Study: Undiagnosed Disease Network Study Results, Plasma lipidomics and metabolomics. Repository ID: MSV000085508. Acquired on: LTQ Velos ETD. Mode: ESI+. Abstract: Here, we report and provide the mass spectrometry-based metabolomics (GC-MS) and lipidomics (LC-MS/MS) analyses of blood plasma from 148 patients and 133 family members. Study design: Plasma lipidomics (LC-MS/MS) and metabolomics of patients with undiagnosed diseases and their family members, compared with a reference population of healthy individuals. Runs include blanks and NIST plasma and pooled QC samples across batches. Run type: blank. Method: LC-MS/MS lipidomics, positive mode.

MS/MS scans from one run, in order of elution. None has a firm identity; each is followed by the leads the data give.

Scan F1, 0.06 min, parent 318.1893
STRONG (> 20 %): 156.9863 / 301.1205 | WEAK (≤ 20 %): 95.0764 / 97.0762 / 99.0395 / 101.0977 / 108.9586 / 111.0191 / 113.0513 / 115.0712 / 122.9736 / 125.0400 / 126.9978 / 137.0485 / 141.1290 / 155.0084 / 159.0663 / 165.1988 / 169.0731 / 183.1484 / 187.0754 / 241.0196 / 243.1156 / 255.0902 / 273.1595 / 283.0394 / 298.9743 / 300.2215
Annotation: Ion formula C15H28NO6+; adduct and structure open. This scan alone may not settle the call. Some main peaks are unassigned, so the spectrum may be mixed.

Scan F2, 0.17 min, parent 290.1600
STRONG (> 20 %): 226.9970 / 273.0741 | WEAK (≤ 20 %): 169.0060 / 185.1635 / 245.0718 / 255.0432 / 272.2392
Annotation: Ion formula probably C14H20N5O2+. Some main peaks are unassigned, so the spectrum may be mixed.

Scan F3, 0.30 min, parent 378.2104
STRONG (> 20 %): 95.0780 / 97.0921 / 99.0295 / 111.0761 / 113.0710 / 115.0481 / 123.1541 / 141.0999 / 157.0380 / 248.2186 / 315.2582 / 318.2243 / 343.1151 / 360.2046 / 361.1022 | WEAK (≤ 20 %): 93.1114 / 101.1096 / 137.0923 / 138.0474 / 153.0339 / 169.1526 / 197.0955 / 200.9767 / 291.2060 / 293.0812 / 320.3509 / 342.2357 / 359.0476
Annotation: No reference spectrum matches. No formula scored well. Neutral losses: HCl to 342.2357. Fragments with one fitting formula: 113.0710 C5H9N2O+.

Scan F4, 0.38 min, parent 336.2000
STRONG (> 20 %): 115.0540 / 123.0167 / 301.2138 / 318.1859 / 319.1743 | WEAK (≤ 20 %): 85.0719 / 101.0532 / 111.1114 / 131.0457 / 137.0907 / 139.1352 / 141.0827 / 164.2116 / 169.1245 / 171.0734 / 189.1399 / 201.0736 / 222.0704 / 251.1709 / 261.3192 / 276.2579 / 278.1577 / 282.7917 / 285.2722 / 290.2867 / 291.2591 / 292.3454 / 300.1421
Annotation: Ion formula probably C15H30NO7+. Another ion of the same compound would help confirm this.

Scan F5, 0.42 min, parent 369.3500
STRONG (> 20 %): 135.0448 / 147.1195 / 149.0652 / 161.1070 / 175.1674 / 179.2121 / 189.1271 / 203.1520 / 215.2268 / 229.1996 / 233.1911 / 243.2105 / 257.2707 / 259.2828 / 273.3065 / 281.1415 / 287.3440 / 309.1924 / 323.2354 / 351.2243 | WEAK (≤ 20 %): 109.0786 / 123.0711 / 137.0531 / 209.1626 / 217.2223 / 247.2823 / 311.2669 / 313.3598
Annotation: Ion formula C27H45+; adduct and structure open. This scan alone may not settle the call. Some main peaks are unassigned, so the spectrum may be mixed.

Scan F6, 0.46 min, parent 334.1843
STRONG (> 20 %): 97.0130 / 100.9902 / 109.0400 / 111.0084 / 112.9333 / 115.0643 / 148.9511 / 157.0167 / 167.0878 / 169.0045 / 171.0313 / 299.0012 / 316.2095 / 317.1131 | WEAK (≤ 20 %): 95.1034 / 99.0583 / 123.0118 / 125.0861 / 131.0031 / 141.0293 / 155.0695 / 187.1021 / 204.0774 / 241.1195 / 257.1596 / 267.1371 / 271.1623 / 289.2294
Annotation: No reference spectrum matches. No formula scored well. Fragments with one fitting formula: 111.0084 C5H3O3+.

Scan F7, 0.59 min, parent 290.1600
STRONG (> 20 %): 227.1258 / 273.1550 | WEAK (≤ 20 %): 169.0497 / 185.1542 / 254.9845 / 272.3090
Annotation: Ion formula C13H24NO6+; adduct and structure open. This scan alone may not settle the call.
Peaks:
- 185.1542 C11H21O2+

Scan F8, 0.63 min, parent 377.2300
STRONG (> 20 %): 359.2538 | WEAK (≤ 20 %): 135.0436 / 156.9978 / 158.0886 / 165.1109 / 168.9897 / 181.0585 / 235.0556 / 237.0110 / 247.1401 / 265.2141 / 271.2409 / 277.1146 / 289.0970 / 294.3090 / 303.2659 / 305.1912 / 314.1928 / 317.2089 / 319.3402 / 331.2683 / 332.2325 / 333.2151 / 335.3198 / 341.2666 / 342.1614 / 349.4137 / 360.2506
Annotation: Ion formula probably C22H33O5+. This scan alone may not settle the call. Some main peaks are unassigned, so the spectrum may be mixed.

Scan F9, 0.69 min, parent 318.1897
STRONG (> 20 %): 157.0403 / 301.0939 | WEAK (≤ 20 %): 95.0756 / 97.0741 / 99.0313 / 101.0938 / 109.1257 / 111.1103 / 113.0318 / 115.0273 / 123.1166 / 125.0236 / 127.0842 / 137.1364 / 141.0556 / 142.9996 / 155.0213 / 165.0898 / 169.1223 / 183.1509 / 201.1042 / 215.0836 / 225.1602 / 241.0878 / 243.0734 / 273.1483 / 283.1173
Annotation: Ion formula C15H28NO6+; adduct and structure open. This scan alone may not settle the call. Some main peaks are unassigned, so the spectrum may be mixed.

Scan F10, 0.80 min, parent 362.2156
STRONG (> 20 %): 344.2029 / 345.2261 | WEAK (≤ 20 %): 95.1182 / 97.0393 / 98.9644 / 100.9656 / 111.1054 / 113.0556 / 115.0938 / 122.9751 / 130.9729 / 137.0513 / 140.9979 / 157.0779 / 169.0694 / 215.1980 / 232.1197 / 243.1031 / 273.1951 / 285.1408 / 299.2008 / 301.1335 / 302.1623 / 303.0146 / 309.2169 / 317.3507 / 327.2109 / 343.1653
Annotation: Ion formula probably C17H32NO7+. This scan alone may not settle the call. Some main peaks are unassigned, so the spectrum may be mixed.

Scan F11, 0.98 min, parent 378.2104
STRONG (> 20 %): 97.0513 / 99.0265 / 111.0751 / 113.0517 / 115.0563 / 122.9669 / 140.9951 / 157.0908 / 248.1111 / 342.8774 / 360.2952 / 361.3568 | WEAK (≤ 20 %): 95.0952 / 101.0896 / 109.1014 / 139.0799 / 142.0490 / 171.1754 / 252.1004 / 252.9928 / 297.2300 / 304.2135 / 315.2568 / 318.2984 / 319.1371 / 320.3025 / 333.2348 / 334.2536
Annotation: Ion formula probably C17H32NO8+. This scan alone may not settle the call. Some main peaks are unassigned, so the spectrum may be mixed.

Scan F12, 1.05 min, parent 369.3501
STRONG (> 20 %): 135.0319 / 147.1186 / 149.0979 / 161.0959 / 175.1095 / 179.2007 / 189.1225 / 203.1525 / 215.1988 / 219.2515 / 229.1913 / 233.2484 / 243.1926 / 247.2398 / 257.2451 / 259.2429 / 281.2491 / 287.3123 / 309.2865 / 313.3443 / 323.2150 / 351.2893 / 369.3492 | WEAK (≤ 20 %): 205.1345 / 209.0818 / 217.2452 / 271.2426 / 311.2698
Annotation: Ion formula C27H45+; adduct and structure open. This scan alone may not settle the call. Some main peaks are unassigned, so the spectrum may be mixed.

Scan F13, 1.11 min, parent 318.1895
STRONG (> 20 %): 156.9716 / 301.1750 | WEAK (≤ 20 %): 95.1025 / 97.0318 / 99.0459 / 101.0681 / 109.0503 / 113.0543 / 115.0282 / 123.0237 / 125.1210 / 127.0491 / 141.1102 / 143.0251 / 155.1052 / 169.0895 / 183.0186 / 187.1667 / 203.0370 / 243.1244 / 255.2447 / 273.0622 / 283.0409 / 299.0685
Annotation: Ion formula C15H28NO6+; adduct and structure open. This scan alone may not settle the call. Some main peaks are unassigned, so the spectrum may be mixed.

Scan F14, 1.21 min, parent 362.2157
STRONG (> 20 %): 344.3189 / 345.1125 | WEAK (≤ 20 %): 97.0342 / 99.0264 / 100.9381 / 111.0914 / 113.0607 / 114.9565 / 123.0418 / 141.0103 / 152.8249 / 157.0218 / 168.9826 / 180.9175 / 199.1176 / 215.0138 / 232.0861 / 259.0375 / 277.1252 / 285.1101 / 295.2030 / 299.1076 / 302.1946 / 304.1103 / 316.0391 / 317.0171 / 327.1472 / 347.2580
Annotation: Ion formula C17H32NO7+; adduct and structure open. This scan alone may not settle the call. Some main peaks are unassigned, so the spectrum may be mixed.

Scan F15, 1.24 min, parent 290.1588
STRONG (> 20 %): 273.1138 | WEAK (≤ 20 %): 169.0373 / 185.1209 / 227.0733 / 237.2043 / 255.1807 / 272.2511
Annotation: Ion formula C13H24NO6+; adduct and structure open. This scan alone may not settle the call. Some main peaks are unassigned, so the spectrum may be mixed.
